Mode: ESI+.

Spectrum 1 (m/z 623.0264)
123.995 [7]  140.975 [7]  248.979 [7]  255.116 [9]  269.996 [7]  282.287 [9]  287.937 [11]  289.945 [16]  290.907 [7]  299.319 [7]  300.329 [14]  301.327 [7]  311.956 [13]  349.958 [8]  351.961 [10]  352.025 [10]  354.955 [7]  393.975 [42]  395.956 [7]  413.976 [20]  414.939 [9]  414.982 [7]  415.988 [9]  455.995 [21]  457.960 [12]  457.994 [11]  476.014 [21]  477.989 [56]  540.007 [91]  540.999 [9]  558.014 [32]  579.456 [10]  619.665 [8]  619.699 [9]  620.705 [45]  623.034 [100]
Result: Reads as inorganic or metal-containing ion. This scan alone may not settle the call. tR 713 s.

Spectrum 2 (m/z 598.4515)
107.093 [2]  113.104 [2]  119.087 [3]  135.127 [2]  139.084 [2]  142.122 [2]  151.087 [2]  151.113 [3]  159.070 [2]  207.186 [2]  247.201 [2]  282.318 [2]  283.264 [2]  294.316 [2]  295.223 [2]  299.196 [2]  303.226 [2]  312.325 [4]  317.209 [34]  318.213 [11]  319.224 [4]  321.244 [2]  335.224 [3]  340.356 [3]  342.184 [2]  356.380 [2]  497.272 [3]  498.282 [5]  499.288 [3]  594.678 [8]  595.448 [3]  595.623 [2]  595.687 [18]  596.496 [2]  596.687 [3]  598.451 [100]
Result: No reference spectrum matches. No confident formula. Low-mass fragments fit 151.113 C10H15O+, 119.087 C9H11+. tR 539 s.

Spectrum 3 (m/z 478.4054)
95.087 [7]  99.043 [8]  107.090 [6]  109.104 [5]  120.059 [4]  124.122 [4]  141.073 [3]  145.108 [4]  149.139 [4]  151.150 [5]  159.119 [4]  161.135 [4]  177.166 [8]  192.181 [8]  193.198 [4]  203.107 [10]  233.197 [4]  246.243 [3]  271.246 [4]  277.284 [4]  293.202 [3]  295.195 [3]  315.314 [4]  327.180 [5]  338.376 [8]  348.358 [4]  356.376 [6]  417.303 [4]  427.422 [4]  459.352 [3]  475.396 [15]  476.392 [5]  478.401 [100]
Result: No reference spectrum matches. No confident formula. Low-mass fragments fit 145.108 C5H13N4O+, 95.087 C7H11+. tR 604 s.

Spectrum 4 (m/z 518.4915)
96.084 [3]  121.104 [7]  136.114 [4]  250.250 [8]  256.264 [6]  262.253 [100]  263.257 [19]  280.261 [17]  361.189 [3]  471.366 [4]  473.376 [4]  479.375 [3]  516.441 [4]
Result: Composition C34H64NO2+; not identified further. This scan alone may not settle the call. tR 568 s.
Annotated peaks: 256.264 C16H34NO+; 262.253 C18H32N+

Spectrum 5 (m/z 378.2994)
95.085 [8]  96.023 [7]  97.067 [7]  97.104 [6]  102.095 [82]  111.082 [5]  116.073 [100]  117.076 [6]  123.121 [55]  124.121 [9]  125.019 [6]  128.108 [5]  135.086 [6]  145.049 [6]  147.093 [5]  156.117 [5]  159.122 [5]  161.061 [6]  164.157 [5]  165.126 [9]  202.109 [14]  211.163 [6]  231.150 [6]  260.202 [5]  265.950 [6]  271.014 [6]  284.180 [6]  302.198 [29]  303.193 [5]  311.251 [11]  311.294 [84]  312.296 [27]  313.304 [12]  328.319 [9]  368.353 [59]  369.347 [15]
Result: Best ion formula, uncertain: C23H40NO3+. Much of the strong signal is not assigned to this ion. tR 427 s.

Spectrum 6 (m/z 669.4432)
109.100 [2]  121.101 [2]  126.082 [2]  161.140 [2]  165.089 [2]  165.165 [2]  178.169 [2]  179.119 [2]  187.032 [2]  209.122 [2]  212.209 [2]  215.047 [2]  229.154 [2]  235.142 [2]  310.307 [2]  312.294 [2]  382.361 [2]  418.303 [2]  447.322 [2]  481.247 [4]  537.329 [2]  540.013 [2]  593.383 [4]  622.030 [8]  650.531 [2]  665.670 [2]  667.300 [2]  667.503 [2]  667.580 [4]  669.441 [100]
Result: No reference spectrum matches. No confident formula. Low-mass fragments fit 165.165 C12H21+, 161.140 C6H17N4O+, 121.101 C9H13+. tR 603 s.

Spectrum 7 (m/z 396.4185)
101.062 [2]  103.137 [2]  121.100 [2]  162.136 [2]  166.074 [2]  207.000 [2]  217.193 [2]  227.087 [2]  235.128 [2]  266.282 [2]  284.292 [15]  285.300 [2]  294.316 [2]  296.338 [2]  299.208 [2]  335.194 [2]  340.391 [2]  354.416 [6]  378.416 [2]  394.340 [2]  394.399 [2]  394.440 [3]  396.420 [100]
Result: Best ion formula, uncertain: C26H54NO+. This scan alone may not settle the call. tR 610 s.

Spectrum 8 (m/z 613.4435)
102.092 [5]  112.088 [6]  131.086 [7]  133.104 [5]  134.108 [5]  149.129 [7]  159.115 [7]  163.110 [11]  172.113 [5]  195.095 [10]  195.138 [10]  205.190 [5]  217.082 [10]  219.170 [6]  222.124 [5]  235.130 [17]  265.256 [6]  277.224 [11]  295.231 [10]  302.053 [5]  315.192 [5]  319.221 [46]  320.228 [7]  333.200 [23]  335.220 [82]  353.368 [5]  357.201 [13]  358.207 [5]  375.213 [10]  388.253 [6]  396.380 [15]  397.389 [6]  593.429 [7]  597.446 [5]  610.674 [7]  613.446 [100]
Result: Best ion formula, uncertain: C36H62NaO6+. tR 517 s.

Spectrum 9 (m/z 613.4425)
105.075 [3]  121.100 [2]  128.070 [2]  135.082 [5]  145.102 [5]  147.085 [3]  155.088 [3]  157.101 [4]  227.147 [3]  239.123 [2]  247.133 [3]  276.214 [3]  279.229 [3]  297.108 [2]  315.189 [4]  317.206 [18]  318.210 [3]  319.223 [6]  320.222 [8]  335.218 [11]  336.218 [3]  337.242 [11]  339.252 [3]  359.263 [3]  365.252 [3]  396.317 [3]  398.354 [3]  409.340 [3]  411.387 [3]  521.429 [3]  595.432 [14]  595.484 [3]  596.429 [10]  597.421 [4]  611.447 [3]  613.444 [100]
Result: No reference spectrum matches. No confident formula. Mass differences fit H2O to 595.432. Low-mass fragments fit 145.102 C11H13+, 135.082 C9H11O+. tR 482 s.

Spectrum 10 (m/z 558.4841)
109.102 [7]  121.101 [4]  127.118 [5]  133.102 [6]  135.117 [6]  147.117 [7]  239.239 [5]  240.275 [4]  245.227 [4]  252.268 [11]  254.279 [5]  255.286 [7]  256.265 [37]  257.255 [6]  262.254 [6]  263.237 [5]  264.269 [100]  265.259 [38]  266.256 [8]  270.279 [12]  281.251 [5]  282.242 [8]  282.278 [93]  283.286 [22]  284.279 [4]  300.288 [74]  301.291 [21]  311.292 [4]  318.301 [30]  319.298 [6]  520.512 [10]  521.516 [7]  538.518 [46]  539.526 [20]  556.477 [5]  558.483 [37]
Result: Probably Cer 34:2;O2, C34H65NO3, as [M+Na]+. This ion alone may not settle the call. tR 568 s.
Annotated peaks: 109.102 C8H13+; 121.101 C9H13+; 133.102 C10H13+; 135.117 C10H15+; 147.117 C11H15+; 239.239 C16H31O+; 245.227 C18H29+; 252.268 C17H34N+; 256.265 C16H34NO+; 262.254 C18H32N+; 270.279 C17H36NO+; 282.278 C18H36NO+; 318.301 C18H40NO3+; 319.298 C20H40NaO+; 558.483 precursor

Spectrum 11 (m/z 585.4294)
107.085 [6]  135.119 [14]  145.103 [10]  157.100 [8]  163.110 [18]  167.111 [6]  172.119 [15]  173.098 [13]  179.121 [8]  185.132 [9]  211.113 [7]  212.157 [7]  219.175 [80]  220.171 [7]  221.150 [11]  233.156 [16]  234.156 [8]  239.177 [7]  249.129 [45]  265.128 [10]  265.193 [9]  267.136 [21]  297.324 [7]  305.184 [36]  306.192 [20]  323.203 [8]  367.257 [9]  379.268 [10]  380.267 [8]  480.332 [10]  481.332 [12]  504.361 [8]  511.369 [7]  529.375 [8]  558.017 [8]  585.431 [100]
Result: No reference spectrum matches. No confident formula. Low-mass fragments fit 172.119 C6H14N5O+. tR 513 s.

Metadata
Source given for the study: Trachymyrmex septentrionalis
Acquired on: maXis
Material: corn flour
Extract: dichloromethane:methanol 2:1
Method: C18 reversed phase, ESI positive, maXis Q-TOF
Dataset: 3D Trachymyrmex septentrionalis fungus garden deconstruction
